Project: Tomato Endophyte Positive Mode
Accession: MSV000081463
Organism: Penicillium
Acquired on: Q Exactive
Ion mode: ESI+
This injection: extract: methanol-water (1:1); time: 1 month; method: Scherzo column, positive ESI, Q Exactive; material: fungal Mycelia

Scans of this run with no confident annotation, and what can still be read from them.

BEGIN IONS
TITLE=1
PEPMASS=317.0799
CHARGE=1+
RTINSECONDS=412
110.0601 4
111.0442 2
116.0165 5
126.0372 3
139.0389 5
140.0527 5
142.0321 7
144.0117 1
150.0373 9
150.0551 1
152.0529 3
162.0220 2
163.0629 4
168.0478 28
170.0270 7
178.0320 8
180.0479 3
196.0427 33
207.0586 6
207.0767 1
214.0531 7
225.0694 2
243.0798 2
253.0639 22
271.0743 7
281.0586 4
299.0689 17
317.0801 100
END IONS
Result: Mass differences fit H2O to 299.0689, 2 H2O to 281.0586, CH2O2 to 271.0743, CH2O2 + H2O to 253.0639. Ion formula probably C12H17N2O6S+. Estimated probability 0.87.

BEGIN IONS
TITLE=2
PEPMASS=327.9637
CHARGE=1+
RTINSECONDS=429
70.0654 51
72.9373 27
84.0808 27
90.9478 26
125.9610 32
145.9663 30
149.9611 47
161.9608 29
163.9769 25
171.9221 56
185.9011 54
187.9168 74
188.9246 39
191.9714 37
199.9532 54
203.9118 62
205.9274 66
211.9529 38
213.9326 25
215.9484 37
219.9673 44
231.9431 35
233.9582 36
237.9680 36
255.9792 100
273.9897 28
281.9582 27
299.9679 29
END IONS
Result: Reads as inorganic or metal-containing ion. Estimated probability 0.80.

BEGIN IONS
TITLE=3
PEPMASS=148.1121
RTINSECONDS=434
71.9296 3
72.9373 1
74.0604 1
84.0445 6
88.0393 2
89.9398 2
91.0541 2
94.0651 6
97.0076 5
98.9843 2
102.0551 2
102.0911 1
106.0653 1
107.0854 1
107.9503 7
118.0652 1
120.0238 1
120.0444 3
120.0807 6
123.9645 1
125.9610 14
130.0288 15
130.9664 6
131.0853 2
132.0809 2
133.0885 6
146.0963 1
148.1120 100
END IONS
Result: Mass differences fit NH3 to 131.0853, C2H4 to 120.0807. Ion formula probably C10H14N+. Possibly formed in the source.

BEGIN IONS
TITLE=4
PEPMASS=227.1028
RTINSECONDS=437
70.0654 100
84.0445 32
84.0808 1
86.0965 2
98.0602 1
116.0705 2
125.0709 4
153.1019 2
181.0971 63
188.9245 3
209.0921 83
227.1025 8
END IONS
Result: Mass differences fit H2O to 209.0921, CH2O2 to 181.0971. Tentatively Cyclo(Pro-Glu), O=C(O)CCC1NC(=O)C2CCCN2C1=O or a related isomer (C10H14N2O4, [M+H]+). Estimated probability 0.63.
Chance of each structure for C10H14N2O4 [M+H]+: Cyclo(Pro-Glu), O=C(O)CCC1NC(=O)C2CCCN2C1=O, p=63% | CC(C(=O)O)N1CC(=O)N2CCCC2C1=O, p=4% | other, p=33%

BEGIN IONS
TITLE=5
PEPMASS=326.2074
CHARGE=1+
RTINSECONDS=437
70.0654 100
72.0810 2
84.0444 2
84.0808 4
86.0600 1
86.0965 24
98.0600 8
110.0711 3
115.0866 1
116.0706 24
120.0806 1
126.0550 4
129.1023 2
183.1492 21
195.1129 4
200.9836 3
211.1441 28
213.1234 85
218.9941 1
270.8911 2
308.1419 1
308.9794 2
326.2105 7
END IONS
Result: Tentatively Ile-Pro-Pro, CCC(C)C(N)C(=O)N1CCCC1C(=O)N1CCCC1C(=O)O or a related isomer (C16H27N3O4, [M+H]+). Estimated probability 0.57.
Chance of each structure for C16H27N3O4 [M+H]+: Ile-Pro-Pro, CCC(C)C(N)C(=O)N1CCCC1C(=O)N1CCCC1C(=O)O, p=57% | Leu-Pro-Pro, CC(C)CC(N)C(=O)N1CCCC1C(=O)N1CCCC1C(=O)O, p=13% | other, p=30%

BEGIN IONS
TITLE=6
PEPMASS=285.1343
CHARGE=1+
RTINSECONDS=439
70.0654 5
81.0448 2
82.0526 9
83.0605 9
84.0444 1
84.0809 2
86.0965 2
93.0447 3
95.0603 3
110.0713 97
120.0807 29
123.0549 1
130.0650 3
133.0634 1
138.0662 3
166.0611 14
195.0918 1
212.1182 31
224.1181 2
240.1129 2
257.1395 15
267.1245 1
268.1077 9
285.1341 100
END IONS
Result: Mass differences fit CO to 257.1395. [M+H]+ of C15H16N4O2; probably CYCLO(-HIS-PHE), O=C1NC(Cc2cnc[nH]2)C(=O)NC1Cc1ccccc1 or a near isomer. Class: Carboxylic acids and derivatives. Estimated probability 0.71.
Chance of each structure: CYCLO(-HIS-PHE), O=C1NC(Cc2cnc[nH]2)C(=O)NC1Cc1ccccc1 as [M+H]+, p=71% | Phe-his, NC(Cc1ccccc1)C(=O)NC(Cc1cnc[nH]1)C(=O)O as [M+H-H2O]+, p=9% | other, p=20%

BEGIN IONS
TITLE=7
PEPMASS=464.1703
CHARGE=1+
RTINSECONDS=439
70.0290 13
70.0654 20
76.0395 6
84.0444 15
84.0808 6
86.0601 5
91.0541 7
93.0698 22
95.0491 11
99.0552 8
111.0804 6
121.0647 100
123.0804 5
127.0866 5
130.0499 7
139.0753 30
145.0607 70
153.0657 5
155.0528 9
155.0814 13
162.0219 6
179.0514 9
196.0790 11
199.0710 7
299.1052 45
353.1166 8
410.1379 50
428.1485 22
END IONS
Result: Mass differences fit 2 H2O to 428.1485, 3 H2O to 410.1379. Fragments with one fitting formula: 145.0607 C5H9N2O3+, 121.0647 C8H9O+, 93.0698 C7H9+. Ranked ion formulas (unconfirmed): C18H30N3O9S+, score 0.18. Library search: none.

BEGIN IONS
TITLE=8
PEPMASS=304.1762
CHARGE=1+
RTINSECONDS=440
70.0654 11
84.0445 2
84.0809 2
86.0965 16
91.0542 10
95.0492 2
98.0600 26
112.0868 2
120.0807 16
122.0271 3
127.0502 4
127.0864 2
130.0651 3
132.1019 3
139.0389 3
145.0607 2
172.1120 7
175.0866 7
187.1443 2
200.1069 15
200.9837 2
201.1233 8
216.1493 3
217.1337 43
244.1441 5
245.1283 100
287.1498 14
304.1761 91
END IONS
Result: Mass differences fit NH3 to 287.1498. Tentatively N=C(N)NCCCC1NC(=O)C(Cc2ccccc2)NC1=O or a related isomer (C15H21N5O2, [M+H]+). Estimated probability 0.58.
Chance of each structure for C15H21N5O2 [M+H]+: N=C(N)NCCCC1NC(=O)C(Cc2ccccc2)NC1=O, p=58% | other, p=42%

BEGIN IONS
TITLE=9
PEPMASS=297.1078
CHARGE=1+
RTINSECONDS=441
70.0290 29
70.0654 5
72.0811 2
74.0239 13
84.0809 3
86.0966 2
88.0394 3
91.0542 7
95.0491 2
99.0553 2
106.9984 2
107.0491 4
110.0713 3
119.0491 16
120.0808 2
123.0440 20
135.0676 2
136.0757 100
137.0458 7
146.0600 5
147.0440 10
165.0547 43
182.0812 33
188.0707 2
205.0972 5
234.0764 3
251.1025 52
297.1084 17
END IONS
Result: Mass differences fit CH2O2 to 251.1025. [M+H]+ of C13H16N2O6; best candidate, uncertain: NC(CC(=O)NC(Cc1ccc(O)cc1)C(=O)O)C(=O)O. Estimated probability 0.61.
Chance of each structure for C13H16N2O6 [M+H]+: NC(CC(=O)NC(Cc1ccc(O)cc1)C(=O)O)C(=O)O, p=61% | Aspartyltyrosine, NC(CC(=O)O)C(=O)NC(Cc1ccc(O)cc1)C(=O)O, p=9% | other, p=30%

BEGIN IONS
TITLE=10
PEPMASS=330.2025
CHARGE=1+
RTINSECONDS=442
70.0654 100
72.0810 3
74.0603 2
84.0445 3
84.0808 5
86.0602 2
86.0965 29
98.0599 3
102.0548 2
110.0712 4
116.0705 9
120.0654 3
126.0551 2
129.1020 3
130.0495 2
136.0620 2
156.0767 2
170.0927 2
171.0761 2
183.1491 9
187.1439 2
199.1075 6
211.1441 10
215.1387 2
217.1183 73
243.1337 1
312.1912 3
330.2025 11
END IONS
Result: Tentatively Ile-Pro-Thr, CCC(C)C(N)C(=O)N1CCCC1C(=O)NC(C(=O)O)C(C)O or a related isomer (C15H27N3O5, [M+H]+). Estimated probability 0.61.
Chance of each structure for C15H27N3O5 [M+H]+: Ile-Pro-Thr, CCC(C)C(N)C(=O)N1CCCC1C(=O)NC(C(=O)O)C(C)O, p=61% | Leu-Pro-Thr, CC(C)CC(N)C(=O)N1CCCC1C(=O)NC(C(=O)O)C(C)O, p=12% | other, p=27%

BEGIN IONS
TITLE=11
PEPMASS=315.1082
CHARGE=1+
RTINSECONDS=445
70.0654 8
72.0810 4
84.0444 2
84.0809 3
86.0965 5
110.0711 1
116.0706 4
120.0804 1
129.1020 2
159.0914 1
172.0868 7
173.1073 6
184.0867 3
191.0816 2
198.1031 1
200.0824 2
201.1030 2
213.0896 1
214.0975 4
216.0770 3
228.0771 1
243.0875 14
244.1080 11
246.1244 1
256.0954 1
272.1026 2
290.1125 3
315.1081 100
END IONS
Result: Mass differences fit HNCO to 272.1026. [M+H]+ of C15H14N4O4; best candidate, uncertain: Cc1cc2nc3c(=O)[nH]c(=O)nc-3n(CCC(=O)O)c2cc1C. Estimated probability 0.53.
Chance of each structure for C15H14N4O4 [M+H]+: Cc1cc2nc3c(=O)[nH]c(=O)nc-3n(CCC(=O)O)c2cc1C, p=53% | Cc1cc2nc3c(=O)[nH]c(=O)nc-3n(CC(O)C=O)c2cc1C, p=19% | other, p=28%

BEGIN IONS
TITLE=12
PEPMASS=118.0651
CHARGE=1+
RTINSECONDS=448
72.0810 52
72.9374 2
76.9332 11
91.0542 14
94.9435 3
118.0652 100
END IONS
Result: Mass differences fit HCN to 91.0542. The ion is C8H8N+. This scan alone may not settle the call.

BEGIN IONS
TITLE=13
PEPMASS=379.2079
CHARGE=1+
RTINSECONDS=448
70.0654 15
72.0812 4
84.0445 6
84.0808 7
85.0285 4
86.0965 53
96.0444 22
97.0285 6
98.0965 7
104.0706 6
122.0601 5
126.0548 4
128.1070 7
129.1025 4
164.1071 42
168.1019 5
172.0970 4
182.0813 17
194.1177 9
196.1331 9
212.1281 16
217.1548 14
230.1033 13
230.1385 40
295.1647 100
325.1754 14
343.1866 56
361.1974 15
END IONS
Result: Mass differences fit H2O to 361.1974, 2 H2O to 343.1866, 3 H2O to 325.1754, C6H10O5 to 217.1548. Ion formula probably C16H31N2O8+. Estimated probability 0.70.

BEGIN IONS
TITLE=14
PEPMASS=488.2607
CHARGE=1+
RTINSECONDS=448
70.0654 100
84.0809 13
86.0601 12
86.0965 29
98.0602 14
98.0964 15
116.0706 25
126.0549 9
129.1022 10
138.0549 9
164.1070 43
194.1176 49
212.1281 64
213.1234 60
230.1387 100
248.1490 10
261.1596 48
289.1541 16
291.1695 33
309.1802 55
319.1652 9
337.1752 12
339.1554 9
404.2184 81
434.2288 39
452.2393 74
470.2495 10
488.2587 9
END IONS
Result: Mass differences fit 2 H2O to 452.2393, 3 H2O to 434.2288. Likely formula C22H37N3O9 ([M+H]+, ion C22H38N3O9+). Estimated probability 0.83.
Chance of each structure for C22H37N3O9 [M+H]+: CC(C)CC(NCC(=O)C(O)C(O)C(O)CO)C(=O)N1CCCC1C(=O)N1CCCC1C(=O)O (in silico), p=9% | CCC(C)C(NCC(=O)C(O)C(O)C(O)CO)C(=O)N1CCCC1C(=O)N1CCCC1C(=O)O (in silico), p=5% | other, p=86%

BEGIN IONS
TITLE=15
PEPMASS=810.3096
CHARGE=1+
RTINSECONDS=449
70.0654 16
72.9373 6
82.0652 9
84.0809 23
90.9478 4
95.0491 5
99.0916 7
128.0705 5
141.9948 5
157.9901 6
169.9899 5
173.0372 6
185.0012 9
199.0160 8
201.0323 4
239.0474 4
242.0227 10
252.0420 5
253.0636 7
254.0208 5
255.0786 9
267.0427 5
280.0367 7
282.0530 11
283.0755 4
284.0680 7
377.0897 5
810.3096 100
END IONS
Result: Fragments with one fitting formula: 84.0809 C5H10N+, 82.0652 C5H8N+, 70.0654 C4H8N+. Often a marker: 84.0809 (lysine or pipecolate immonium), 70.0654 (proline immonium); isomers are possible. No formula scored well. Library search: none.

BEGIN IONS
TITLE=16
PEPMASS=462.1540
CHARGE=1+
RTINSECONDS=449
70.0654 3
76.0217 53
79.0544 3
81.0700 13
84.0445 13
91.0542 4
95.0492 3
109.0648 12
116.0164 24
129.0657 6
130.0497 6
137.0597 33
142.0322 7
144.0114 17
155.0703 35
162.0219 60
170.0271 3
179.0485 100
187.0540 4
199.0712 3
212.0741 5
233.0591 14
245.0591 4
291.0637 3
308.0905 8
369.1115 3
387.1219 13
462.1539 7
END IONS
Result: Mass differences fit C2H5NO2 to 387.1219. Likely formula C18H27N3O9S ([M+H]+, ion C18H28N3O9S+). Estimated probability 0.85.

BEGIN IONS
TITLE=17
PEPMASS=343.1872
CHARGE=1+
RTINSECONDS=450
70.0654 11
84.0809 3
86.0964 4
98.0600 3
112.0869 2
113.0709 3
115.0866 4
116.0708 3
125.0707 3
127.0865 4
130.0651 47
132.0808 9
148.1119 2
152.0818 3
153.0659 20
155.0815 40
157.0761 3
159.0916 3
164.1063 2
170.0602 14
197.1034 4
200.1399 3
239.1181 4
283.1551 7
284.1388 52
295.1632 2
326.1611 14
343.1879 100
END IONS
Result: Mass differences fit NH3 to 326.1611. Tentatively NC(N)=NCCCC1NC(=O)C(Cc2c[nH]c3ccccc23)NC1=O or a related isomer (C17H22N6O2, [M+H]+). Estimated probability 0.51.
Chance of each structure for C17H22N6O2 [M+H]+: NC(N)=NCCCC1NC(=O)C(Cc2c[nH]c3ccccc23)NC1=O, p=33% | other, p=67%

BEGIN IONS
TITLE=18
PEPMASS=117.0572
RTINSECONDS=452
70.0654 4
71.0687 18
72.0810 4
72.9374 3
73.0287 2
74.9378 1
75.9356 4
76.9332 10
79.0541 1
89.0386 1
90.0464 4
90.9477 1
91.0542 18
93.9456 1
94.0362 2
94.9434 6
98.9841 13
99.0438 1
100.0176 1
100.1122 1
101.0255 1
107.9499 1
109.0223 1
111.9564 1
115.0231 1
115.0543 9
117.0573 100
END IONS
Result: Mass differences fit HCN to 90.0464. Fragments with one fitting formula: 89.0386 C7H5+. No formula scored well. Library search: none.

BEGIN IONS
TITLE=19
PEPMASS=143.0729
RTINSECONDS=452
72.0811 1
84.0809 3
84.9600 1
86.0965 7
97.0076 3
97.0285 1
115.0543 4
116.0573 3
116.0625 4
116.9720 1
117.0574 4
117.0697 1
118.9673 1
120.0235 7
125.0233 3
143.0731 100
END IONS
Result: Mass differences fit HCN to 116.0625. Fragments with one fitting formula: 115.0543 C9H7+. No formula scored well. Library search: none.
